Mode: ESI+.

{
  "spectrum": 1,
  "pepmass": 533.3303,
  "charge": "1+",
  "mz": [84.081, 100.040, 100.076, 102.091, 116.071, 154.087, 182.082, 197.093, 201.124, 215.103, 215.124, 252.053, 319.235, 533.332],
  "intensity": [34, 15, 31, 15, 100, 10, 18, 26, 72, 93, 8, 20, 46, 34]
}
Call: Ion C23H45N6O8+, likely [M+H]+ of C23H44N6O8; structure open. Eluted at 2.4 min.
Structure candidates for C23H44N6O8 [M+H]+, most likely first: NCCCCCN(O)C(=O)CCC(=O)NCCCCCN(O)C(=O)CCC(=O)NCCCCC(=O)NO (in silico), p=12%; NCCCCCN(O)C(=O)CCC(=O)NCCCCCN(O)C(=O)CCC(=O)NCCCCC[N+](=O)[O-], p=7%; CC(=O)N(O)CCCN=C(O)CCC(=O)N(O)CCCCCN=C(O)CCC(=O)N(O)CCCCCN (in silico), p=4%; not listed, p=77%
Fragment ions: m/z 84.081 C5H10N+; m/z 100.040 C4H6NO2+; m/z 100.076 C5H10NO+; m/z 102.091 C5H12NO+; m/z 116.071 C5H10NO2+; m/z 154.087 C8H12NO2+; m/z 182.082 C9H12NO3+; m/z 197.093 C9H13N2O3+; m/z 201.124 C9H17N2O3+; m/z 252.053 C14H8N2O3+•; m/z 533.332 C23H45N6O8+ (precursor)

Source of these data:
Source: Streptomyces coelicolor
Instrument: Orbitrap ID-X
This injection: method: Orbitrap ID-X LC-MS/MS; extract: butanol
Project: Non-targeted LC-MS/MS of culture extract of heterologous lasso peptide production strains
Keywords: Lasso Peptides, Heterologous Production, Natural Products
